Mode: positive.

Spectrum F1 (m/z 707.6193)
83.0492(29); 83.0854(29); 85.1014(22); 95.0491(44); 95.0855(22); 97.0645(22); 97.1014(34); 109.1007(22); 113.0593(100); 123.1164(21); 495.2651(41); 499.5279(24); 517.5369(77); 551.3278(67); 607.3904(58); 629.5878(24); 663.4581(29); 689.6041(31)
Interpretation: Ion formula C44H83O6+; adduct and structure open. Observed at 17.2 min. CE 30.

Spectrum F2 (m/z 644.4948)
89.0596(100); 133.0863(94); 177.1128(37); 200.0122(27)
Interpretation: [M+NH4]+ of C32H66O11; a weak lead is CCCCCCCCCCCCOCCOCCOCCOCCOCCOCCOCCOCCOCCOCCO or something close to it. Likely class: Organooxygen compounds. (p = 0.52). Observed at 17.3 min. CE 30.
Peak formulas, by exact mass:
89.0596: C4H9O2+
133.0863: C6H13O3+
177.1128: C8H17O4+
Candidates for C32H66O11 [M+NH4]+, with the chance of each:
CCCCCCCCCCCCOCCOCCOCCOCCOCCOCCOCCOCCOCCOCCO: 0.52
CCCCCCOCCOCCOCCOCCOCCOCCOCCOCCOCCOCCOCCCCCC: 0.09
other: 0.39

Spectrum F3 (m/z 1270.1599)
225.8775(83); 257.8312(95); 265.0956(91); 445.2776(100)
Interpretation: Ion formula C78H154N2NaO8+; adduct and structure open. This ion alone may not settle the call. Observed at 17.3 min. CE 30.

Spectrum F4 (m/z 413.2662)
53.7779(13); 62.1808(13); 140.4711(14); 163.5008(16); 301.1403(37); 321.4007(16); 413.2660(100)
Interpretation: Ion formula C24H38NaO4+; adduct and structure open. This scan alone may not settle the call. Observed at 17.3 min. CE 30.

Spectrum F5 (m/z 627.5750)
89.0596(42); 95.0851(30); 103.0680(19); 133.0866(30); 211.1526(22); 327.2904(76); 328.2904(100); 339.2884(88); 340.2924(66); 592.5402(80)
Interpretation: Ion formula C38H76NO5+; adduct and structure open. The selected precursor is its M+1 isotope peak. Observed at 17.4 min. CE 30.

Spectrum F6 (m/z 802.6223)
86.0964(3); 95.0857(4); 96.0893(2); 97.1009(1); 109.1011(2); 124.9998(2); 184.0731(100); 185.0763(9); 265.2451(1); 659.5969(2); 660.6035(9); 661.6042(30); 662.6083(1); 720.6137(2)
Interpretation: Ion formula C45H87NO8P+; adduct and structure open. Likely class: Glycerophospholipids. The selected precursor is its M+2 isotope peak. (p = 0.93). Observed at 17.5 min. CE 30.

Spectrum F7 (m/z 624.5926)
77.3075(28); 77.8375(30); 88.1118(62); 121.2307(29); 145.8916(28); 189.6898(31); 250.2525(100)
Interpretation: Tentative composition C39H78NO4+. (p = 0.72). Observed at 17.5 min. CE 30.
Peak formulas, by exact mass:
88.1118: C5H14N+
250.2525: C17H32N+

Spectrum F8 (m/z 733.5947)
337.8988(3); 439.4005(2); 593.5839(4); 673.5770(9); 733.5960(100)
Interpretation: Tentative composition C43H82NaO7+. This ion alone may not settle the call. (p = 0.79). Observed at 17.7 min. CE 30.
Peak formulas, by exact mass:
593.5839: C39H77O3+
673.5770: C43H77O5+ (H5NaO2 lost)
733.5960: precursor

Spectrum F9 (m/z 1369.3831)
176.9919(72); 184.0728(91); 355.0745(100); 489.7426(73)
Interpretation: Likely siloxane background ion. This scan alone may not settle the call. (p = 0.93). Observed at 17.8 min. CE 30.

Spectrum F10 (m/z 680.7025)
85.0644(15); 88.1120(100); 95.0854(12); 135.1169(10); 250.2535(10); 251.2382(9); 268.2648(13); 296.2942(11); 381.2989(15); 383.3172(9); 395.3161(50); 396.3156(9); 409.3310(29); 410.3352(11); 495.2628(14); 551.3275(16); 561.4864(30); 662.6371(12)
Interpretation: Low-mass fragments fit 135.1169 C10H15+, 95.0854 C7H11+, 88.1120 C5H14N+, 85.0644 C5H9O+. The spectrum may be mixed. Observed at 18.0 min. CE 30.

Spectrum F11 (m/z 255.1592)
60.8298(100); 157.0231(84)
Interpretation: Tentative composition C14H23O4+. This scan alone may not settle the call. Some main peaks are unassigned, so the spectrum may be mixed. The spectrum may be mixed. Observed at 18.0 min. CE 30.

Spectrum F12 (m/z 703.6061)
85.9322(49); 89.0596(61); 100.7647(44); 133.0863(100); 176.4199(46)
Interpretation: Tentative composition C44H80NO5+. Observed at 18.1 min. CE 30.

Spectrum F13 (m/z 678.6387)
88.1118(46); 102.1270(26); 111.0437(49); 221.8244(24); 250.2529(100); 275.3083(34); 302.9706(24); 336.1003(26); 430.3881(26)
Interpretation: A weak lead: Cer 43:2;O3, C43H83NO4, [M+H]+. This scan alone may not settle the call. (p = 0.57). Observed at 18.2 min. CE 30.
Peak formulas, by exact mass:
88.1118: C5H14N+
102.1270: C6H16N+
111.0437: C6H7O2+
250.2529: C17H32N+
430.3881: C25H52NO4+

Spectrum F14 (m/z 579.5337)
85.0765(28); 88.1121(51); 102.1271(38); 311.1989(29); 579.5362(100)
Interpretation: Ion formula C37H71O4+; adduct and structure open. This scan alone may not settle the call. Observed at 18.3 min. CE 30.

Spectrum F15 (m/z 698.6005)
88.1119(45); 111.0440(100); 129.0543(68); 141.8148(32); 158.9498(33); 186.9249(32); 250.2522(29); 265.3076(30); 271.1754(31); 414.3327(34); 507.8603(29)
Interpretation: Ion formula C42H81O7+; adduct and structure open. The selected precursor is its M+1 isotope peak. The spectrum may be mixed. Observed at 18.4 min. CE 30.

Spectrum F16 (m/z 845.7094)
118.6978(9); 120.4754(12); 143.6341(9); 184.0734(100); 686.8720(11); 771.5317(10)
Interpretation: Tentative composition C48H98N2O7P+. (p = 0.72). Observed at 18.4 min. CE 30.
Peak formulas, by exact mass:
184.0734: C5H15NO4P+

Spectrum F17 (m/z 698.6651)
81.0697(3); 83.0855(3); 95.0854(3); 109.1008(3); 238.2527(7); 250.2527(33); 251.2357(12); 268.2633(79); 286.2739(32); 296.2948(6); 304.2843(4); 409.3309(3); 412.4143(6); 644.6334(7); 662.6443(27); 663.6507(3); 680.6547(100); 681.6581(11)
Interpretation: Likely formula C43H87NO5 ([M+H]+, ion C43H88NO5+). Likely class: Sphingolipids. (p = 0.97). Observed at 18.6 min. CE 30.
Peak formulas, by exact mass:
238.2527: C16H32N+
250.2527: C17H32N+
251.2357: C17H31O+
268.2633: C17H34NO+
286.2739: C17H36NO2+
296.2948: C19H38NO+
304.2843: C17H38NO3+
412.4143: C26H54NO2+
644.6334: C43H82NO2+ (3 H2O lost)
662.6443: C43H84NO3+ (2 H2O lost)
680.6547: C43H86NO4+ (H2O lost)

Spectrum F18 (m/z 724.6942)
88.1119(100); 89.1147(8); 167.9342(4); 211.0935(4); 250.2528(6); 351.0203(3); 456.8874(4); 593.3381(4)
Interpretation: Formula candidates: C49H90NO2+, score 0.55. Low-mass fragments fit 88.1119 C5H14N+. The spectrum may be mixed. Observed at 18.7 min. CE 30.

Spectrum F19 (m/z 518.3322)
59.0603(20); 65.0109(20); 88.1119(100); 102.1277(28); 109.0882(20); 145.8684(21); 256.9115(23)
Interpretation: Low-mass fragments fit 102.1277 C6H16N+, 88.1119 C5H14N+, 59.0603 C2H7N2+. The spectrum may be mixed. Observed at 19.0 min. CE 30.

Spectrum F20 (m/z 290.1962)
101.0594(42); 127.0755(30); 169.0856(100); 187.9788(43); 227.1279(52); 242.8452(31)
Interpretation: Likely formula C14H24O5 ([M+NH4]+, ion C14H28NO5+). The spectrum may be mixed. Observed at 19.0 min. CE 30.

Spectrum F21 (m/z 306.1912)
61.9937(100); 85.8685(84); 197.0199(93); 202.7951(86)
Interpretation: Tentative composition C14H28NO6+. This scan alone may not settle the call. Some main peaks are unassigned, so the spectrum may be mixed. Observed at 19.0 min. CE 30.

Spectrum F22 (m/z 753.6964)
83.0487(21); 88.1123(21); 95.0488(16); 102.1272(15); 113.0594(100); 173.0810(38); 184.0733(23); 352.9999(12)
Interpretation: Low-mass fragments fit 173.0810 C8H13O4+, 113.0594 C6H9O2+, 102.1272 C6H16N+, 95.0488 C6H7O+, 88.1123 C5H14N+, 83.0487 C5H7O+. Observed at 19.1 min. CE 30.

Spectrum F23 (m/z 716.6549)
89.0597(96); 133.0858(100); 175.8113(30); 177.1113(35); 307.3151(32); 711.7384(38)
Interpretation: Tentative composition C46H86NO4+. This spectrum alone may not be enough to confirm it. (p = 0.64). Observed at 19.1 min. CE 30.
Candidates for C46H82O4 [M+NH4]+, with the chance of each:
CCCCCCCCCCCCCCCC(=O)OC(CO)COC1CCC2(C)C(=CCC3C2CCC2(C)C(C(C)CCCC(C)C)CCC32)C1: 0.20
other: 0.80

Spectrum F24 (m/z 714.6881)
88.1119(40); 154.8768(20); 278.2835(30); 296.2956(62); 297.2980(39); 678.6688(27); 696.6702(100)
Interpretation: Tentative composition C44H90NO5+. The selected precursor is its M+2 isotope peak. Observed at 19.2 min. CE 30.

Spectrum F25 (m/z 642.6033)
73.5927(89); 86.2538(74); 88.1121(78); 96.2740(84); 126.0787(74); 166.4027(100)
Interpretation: Ion formula C39H80NO5+; adduct and structure open. This scan alone may not settle the call. Some main peaks are unassigned, so the spectrum may be mixed. Observed at 19.2 min. CE 30.

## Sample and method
Acquired on: Thermo Orbitrap ID-X Tribrid
Method: positive mode lipidomics, C18
Run type: pooled QC
This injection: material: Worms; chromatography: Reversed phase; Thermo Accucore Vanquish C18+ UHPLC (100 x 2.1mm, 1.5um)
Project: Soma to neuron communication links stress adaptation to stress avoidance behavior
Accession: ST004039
